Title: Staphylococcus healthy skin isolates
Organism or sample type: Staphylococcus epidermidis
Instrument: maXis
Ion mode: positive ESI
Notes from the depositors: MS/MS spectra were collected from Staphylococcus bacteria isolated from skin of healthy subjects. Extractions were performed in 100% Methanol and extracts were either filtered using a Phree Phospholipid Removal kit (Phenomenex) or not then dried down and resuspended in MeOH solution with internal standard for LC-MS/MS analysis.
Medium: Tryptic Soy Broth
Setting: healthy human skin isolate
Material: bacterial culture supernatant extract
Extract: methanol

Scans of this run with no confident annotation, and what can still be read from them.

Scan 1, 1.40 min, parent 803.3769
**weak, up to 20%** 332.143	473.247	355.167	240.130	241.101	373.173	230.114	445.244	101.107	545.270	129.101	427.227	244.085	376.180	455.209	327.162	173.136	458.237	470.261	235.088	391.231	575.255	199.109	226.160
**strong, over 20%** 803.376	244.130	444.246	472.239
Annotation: Small ions: 101.107 C5H13N2+.

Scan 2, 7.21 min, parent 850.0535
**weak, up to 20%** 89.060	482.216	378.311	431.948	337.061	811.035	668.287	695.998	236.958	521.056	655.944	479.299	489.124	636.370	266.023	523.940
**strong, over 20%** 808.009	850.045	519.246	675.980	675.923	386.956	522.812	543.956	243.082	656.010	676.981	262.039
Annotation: Precursor loses C3H6 to 808.009. Small ions: 89.060 C4H9O2+. Commonly read as 89.060 (polyethylene glycol unit), though other structures fit.

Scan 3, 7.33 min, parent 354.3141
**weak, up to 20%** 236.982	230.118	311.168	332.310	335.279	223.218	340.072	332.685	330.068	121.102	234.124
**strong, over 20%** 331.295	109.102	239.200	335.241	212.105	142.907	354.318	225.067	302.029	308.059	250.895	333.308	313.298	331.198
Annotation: Small ions: 121.102 C9H13+, 109.102 C8H13+.

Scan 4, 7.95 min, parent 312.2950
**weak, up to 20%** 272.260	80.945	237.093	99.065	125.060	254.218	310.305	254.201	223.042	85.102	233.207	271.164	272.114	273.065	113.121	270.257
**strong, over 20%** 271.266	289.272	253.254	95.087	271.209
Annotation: Small ions: 95.087 C7H11+, 85.102 C6H13+.
